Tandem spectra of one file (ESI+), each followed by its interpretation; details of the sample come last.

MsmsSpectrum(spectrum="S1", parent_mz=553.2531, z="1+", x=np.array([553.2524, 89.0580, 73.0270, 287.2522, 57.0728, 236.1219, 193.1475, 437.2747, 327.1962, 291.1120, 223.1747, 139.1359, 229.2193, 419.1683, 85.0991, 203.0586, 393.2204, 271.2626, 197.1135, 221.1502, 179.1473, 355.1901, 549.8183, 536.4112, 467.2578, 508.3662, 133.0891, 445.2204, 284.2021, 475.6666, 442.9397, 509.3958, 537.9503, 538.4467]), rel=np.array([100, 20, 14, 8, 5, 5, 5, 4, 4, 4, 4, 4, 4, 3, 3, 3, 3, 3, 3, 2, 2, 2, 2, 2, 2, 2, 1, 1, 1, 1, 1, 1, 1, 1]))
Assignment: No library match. No formula scored well. Small ions: 89.0580 C4H9O2+, 73.0270 C3H5O2+. Commonly read as 89.0580 (polyethylene glycol unit), though other structures fit. Eluted at 170 s.

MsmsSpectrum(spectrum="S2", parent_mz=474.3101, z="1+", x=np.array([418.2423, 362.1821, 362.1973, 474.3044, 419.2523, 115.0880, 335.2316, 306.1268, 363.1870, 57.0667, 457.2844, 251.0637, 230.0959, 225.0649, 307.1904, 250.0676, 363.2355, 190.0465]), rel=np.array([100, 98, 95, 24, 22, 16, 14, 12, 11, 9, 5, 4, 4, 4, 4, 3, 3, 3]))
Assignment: Tentative composition C28H45NO3P+. This scan alone may not settle the call. Some main peaks are unassigned, so the spectrum may be mixed. Eluted at 178 s.

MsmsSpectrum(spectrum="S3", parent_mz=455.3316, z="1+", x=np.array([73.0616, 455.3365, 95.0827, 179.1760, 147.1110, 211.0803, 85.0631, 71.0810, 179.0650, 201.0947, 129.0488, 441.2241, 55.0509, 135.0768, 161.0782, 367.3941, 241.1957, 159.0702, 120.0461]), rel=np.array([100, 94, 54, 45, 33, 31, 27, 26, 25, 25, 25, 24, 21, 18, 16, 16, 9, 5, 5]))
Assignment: Tentative composition C24H48NaO6+. This scan alone may not settle the call. Some main peaks are unassigned, so the spectrum may be mixed. Eluted at 170 s.

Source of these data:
Organism: Antarctic bacteria
Mass spectrometer: Agilent QTOF
Study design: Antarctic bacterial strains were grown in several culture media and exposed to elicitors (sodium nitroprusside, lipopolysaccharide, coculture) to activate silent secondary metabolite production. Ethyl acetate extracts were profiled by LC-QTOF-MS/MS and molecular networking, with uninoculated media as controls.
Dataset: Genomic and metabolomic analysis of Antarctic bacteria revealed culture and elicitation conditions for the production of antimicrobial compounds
Tags: Metabolome, Antarctic, Bacteria
